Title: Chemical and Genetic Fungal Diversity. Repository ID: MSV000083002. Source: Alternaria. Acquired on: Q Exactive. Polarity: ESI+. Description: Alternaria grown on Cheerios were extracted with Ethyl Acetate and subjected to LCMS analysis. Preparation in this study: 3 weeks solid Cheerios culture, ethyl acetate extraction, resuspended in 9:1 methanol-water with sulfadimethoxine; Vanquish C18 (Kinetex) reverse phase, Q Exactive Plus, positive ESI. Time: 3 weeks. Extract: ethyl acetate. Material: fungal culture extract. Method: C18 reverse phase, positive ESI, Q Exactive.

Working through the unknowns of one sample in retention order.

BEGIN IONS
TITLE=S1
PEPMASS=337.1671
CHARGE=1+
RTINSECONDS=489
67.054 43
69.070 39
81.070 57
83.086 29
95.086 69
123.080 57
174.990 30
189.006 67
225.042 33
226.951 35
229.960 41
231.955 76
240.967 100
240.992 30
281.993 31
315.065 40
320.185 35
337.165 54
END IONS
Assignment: Reads as nickel adduct ion (NiC18H31O2+). This scan alone may not settle the call.

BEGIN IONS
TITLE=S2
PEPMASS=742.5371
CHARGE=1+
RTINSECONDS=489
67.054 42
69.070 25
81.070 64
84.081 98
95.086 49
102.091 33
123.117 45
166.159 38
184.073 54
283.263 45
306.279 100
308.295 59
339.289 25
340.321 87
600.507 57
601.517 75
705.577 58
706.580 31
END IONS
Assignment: The ion is C41H77NO8P+. Class: Glycerophospholipids. This scan alone may not settle the call.
Assigned peaks: 67.054: C5H7+; 69.070: C5H9+; 81.070: C6H9+; 84.081: C5H10N+; 95.086: C7H11+; 102.091: C5H12NO+; 123.117: C9H15+; 166.159: C11H20N+; 184.073: C5H15NO4P+; 283.263: C18H35O2+; 306.279: C20H36NO+; 308.295: C20H38NO+; 339.289: C21H39O3+; 340.321: C21H42NO2+

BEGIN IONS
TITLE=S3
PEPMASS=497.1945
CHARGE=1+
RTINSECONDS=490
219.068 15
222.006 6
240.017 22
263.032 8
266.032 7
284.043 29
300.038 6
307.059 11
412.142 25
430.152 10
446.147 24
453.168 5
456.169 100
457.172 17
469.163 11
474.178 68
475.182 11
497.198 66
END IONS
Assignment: Mass differences fit C2H4 to 469.163.

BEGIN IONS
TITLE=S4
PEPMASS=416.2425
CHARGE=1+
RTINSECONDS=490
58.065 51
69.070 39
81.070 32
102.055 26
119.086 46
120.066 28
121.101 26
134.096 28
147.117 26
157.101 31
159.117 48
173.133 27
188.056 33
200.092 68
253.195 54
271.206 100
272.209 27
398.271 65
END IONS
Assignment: Ion C24H34NO5+, likely [M+H]+ of C24H33NO5; structure open.
Assigned peaks: 58.065: C3H8N+; 69.070: C5H9+; 81.070: C6H9+; 102.055: C4H8NO2+; 119.086: C9H11+; 120.066: C4H10NO3+; 121.101: C9H13+; 134.096: C9H12N+; 147.117: C11H15+; 157.101: C12H13+; 159.117: C12H15+; 173.133: C13H17+; 188.056: C7H10NO5+; 200.092: C9H14NO4+; 253.195: C19H25+; 271.206: C19H27O+

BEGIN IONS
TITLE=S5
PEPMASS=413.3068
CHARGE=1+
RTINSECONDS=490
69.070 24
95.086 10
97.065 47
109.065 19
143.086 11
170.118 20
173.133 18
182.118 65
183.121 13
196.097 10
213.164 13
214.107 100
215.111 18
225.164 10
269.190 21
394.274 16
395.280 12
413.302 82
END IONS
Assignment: Fragments with one fitting formula: 173.133 C13H17+, 170.118 C9H16NO2+, 143.086 C11H11+, 109.065 C7H9O+, 97.065 C6H9O+, 95.086 C7H11+, 69.070 C5H9+.

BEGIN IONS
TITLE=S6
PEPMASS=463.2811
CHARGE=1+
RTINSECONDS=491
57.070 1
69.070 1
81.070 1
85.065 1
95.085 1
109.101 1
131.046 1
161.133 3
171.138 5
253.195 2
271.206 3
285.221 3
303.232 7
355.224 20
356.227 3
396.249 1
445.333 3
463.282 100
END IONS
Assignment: Ion C28H40NaO4+, likely [M+Na]+ of C28H40O4; structure open.
Assigned peaks: 57.070: C4H9+; 69.070: C5H9+; 81.070: C6H9+; 95.085: C7H11+; 109.101: C8H13+; 161.133: C12H17+; 171.138: C10H19O2+; 253.195: C19H25+; 271.206: C19H27O+; 285.221: C20H29O+; 303.232: C20H31O2+; 355.224: C21H32NaO3+; 463.282: C28H40NaO4+ precursor
Candidates for C28H40O4 [M+Na]+, with the chance of each: 0.43 Jiangxienone, CC(C)C(C)C=CC(C)C1CCC2C(=CC(=O)OC3(C)CCC=CC3=O)C(=O)CCC21C; 0.57 other

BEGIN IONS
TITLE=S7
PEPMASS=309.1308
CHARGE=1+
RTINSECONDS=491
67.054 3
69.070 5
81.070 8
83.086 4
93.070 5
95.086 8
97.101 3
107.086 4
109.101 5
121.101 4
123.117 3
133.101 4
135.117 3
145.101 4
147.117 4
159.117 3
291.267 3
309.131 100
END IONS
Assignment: Best ion formula, uncertain: C14H22NaO6+.
Assigned peaks: 67.054: C5H7+; 69.070: C5H9+; 81.070: C6H9+; 83.086: C6H11+; 93.070: C7H9+; 95.086: C7H11+; 97.101: C7H13+; 107.086: C8H11+; 109.101: C8H13+; 121.101: C9H13+; 123.117: C9H15+; 133.101: C10H13+; 135.117: C10H15+; 145.101: C11H13+; 147.117: C11H15+; 159.117: C12H15+; 309.131: C14H22NaO6+ precursor

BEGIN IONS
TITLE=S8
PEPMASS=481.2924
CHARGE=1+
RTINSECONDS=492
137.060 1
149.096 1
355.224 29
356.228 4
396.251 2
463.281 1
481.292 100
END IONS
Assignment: Ion C28H42NaO5+, likely [M+Na]+ of C28H42O5; structure open. Class: Prenol lipids.
Assigned peaks: 355.224: C21H32NaO3+; 481.292: C28H42NaO5+ precursor
Candidates for C28H42O5 [M+Na]+, with the chance of each: 0.30 Chaxine B, CC(C)C(C)C=CC(C)C1CCC2C(=CC(=O)OC3(C)CCC(O)CC3=O)C(=O)CCC21C; 0.05 CC(C)C(C)C=CC(C)C1CCC2C(=CC(=O)OC3CCC(C)(O)C(=O)C3)C(=O)CCC21C; 0.65 other

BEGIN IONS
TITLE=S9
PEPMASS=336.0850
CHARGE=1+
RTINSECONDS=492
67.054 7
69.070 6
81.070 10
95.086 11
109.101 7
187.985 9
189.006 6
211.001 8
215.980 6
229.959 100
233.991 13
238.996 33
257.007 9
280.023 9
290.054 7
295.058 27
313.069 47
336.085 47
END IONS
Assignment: Fragments with one fitting formula: 109.101 C8H13+, 95.086 C7H11+, 81.070 C6H9+, 69.070 C5H9+, 67.054 C5H7+.

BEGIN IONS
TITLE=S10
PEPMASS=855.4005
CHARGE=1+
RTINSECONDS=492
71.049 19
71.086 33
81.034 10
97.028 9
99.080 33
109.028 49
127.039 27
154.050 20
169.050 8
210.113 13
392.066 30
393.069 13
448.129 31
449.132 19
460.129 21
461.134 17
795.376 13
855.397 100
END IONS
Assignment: Fragments with one fitting formula: 169.050 C8H9O4+, 154.050 C7H8NO3+, 127.039 C6H7O3+, 109.028 C6H5O2+, 99.080 C6H11O+, 97.028 C5H5O2+, 81.034 C5H5O+, 71.086 C5H11+, 71.049 C4H7O+.

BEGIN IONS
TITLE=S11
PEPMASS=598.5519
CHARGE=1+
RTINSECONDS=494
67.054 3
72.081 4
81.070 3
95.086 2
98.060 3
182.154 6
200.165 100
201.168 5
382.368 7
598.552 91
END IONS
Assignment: Best ion formula, uncertain: C35H72N3O4+.
Assigned peaks: 182.154: C11H20NO+; 200.165: C11H22NO2+; 382.368: C24H48NO2+; 598.552: C35H72N3O4+ precursor

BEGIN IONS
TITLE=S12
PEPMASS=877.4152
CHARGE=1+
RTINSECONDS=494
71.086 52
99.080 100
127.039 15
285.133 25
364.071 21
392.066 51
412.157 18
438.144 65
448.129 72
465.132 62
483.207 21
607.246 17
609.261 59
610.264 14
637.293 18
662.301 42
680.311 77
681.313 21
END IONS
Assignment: Fragments with one fitting formula: 127.039 C6H7O3+, 99.080 C6H11O+, 71.086 C5H11+.

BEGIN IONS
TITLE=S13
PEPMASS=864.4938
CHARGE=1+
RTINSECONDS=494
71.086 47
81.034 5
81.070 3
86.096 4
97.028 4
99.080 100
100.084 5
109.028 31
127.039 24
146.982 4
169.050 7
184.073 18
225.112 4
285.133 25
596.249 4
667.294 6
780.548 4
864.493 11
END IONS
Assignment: Fragments with one fitting formula: 169.050 C8H9O4+, 127.039 C6H7O3+, 109.028 C6H5O2+, 99.080 C6H11O+, 71.086 C5H11+.

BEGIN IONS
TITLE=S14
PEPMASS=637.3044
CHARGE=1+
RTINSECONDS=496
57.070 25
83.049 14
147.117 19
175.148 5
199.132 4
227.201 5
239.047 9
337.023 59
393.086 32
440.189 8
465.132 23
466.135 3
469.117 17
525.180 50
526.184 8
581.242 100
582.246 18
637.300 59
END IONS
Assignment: Mass differences fit C4H8 to 581.242. Fragments with one fitting formula: 147.117 C11H15+, 83.049 C5H7O+, 57.070 C4H9+.

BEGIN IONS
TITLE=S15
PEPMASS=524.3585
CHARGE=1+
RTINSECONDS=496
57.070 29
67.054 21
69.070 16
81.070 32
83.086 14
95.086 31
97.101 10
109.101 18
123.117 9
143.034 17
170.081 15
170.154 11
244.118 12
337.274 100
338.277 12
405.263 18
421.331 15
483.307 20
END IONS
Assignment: Best ion formula, uncertain: C29H50NO7+.
Assigned peaks: 57.070: C4H9+; 67.054: C5H7+; 69.070: C5H9+; 81.070: C6H9+; 83.086: C6H11+; 95.086: C7H11+; 97.101: C7H13+; 109.101: C8H13+; 123.117: C9H15+; 143.034: C6H7O4+; 170.081: C8H12NO3+; 170.154: C10H20NO+; 244.118: C11H18NO5+; 337.274: C21H37O3+; 405.263: C24H37O5+; 421.331: C26H45O4+

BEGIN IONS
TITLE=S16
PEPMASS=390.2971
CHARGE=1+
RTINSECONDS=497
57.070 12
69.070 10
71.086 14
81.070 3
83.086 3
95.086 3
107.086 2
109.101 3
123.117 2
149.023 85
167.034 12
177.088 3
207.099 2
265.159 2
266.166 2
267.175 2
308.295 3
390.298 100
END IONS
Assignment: Fragments with one fitting formula: 71.086 C5H11+, 69.070 C5H9+, 57.070 C4H9+.

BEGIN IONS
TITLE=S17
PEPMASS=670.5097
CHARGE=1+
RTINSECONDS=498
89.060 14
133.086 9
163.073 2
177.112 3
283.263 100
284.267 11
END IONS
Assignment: [M+NH4]+ of C34H68O11; probably CCCCCCCCCCCCCCCC(=O)OCCOCCOCCOCCOCCOCCOCCOCCOCCO or a near isomer. Class: Fatty Acyls.
Assigned peaks: 89.060: C4H9O2+; 133.086: C6H13O3+; 283.263: C18H35O2+
Candidates for C34H68O11 [M+NH4]+, with the chance of each: 0.71 CCCCCCCCCCCCCCCC(=O)OCCOCCOCCOCCOCCOCCOCCOCCOCCO; 0.29 other

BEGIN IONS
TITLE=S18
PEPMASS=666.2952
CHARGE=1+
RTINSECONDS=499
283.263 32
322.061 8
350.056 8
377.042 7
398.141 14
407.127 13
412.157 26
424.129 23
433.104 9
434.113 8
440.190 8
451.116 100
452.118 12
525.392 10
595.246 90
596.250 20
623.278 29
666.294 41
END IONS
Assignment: Unknown.

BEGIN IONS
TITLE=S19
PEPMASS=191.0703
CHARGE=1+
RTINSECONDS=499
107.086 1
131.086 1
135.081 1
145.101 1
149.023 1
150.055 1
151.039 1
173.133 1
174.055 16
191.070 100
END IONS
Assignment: Reads as calcium adduct ion (CaC5H15N2O3+). This scan alone may not settle the call.

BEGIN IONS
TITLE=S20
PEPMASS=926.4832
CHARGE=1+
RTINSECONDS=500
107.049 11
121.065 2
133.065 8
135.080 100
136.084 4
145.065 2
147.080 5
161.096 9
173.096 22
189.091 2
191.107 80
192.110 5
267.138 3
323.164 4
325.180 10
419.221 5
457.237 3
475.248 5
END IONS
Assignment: [M+NH4]+ of C57H64O10; best candidate, uncertain: CC(C)(c1ccc(OCC(O)COc2ccc(C(C)(C)c3ccc(OCC4CO4)cc3)cc2)cc1)c1ccc(OCC(O)COc2ccc(C(C)(C)c3ccc(OCC4CO4)cc3)cc2)cc1. Class: Benzene and substituted derivatives.
Assigned peaks: 107.049: C7H7O+; 133.065: C9H9O+; 135.080: C9H11O+; 147.080: C10H11O+; 161.096: C11H13O+; 173.096: C12H13O+; 191.107: C12H15O2+; 325.180: C21H25O3+; 419.221: C27H31O4+; 475.248: C30H35O5+
Candidates for C57H64O10 [M+NH4]+, with the chance of each: 0.65 CC(C)(c1ccc(OCC(O)COc2ccc(C(C)(C)c3ccc(OCC4CO4)cc3)cc2)cc1)c1ccc(OCC(O)COc2ccc(C(C)(C)c3ccc(OCC4CO4)cc3)cc2)cc1; 0.35 other

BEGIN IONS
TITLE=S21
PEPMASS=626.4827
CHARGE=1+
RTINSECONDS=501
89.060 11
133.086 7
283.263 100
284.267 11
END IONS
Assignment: [M+NH4]+ of C32H64O10; probably CCCCCCCCCCCCCCCC(=O)OCCOCCOCCOCCOCCOCCOCCOCCO or a near isomer. Class: Fatty Acyls.
Assigned peaks: 89.060: C4H9O2+; 133.086: C6H13O3+; 283.263: C18H35O2+
Candidates for C32H64O10 [M+NH4]+, with the chance of each: 0.79 CCCCCCCCCCCCCCCC(=O)OCCOCCOCCOCCOCCOCCOCCOCCO; 0.21 other

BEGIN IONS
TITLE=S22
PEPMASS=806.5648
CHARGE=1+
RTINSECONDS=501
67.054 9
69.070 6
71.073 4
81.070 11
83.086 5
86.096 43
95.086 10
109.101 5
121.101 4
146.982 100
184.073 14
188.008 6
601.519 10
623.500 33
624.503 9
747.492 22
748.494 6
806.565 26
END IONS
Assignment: Ion C44H82NNaO8P+, likely [M+Na]+ of C44H82NO8P; structure open. Class: Glycerophospholipids.
Assigned peaks: 67.054: C5H7+; 69.070: C5H9+; 81.070: C6H9+; 83.086: C6H11+; 86.096: C5H12N+; 95.086: C7H11+; 109.101: C8H13+; 146.982: C2H5NaO4P+; 188.008: C4H8NNaO4P+; 747.492: C41H73NaO8P+ (C3H9N lost); 806.565: C44H82NNaO8P+ precursor

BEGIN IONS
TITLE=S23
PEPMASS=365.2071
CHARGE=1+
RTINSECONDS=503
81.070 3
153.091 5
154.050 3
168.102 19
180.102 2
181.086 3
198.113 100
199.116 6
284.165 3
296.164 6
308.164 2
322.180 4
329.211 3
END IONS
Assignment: Tentative formulas, best first: C19H29N2O5+ (77% of fragment height).

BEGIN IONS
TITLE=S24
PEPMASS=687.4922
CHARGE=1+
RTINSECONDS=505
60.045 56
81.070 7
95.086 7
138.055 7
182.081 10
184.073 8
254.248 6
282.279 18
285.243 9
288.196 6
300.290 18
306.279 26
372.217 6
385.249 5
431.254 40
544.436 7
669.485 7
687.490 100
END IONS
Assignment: Fragments with one fitting formula: 138.055 C7H8NO2+, 95.086 C7H11+, 81.070 C6H9+, 60.045 C2H6NO+. Tentative formulas, best first: C40H67N2O7+ (97% of fragment height).

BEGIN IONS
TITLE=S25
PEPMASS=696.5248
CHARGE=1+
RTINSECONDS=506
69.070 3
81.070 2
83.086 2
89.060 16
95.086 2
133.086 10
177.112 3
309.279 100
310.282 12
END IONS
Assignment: [M+NH4]+ of C36H70O11; a weak lead is CCCCCCCCC=CCCCCCCCC(=O)OCCOCCOCCOCCOCCOCCOCCOCCOCCO or something close to it. Class: Fatty Acyls.
Assigned peaks: 89.060: C4H9O2+; 133.086: C6H13O3+; 309.279: C20H37O2+
Candidates for C36H70O11 [M+NH4]+, with the chance of each: 0.65 CCCCCCCCC=CCCCCCCCC(=O)OCCOCCOCCOCCOCCOCCOCCOCCOCCO; 0.35 other
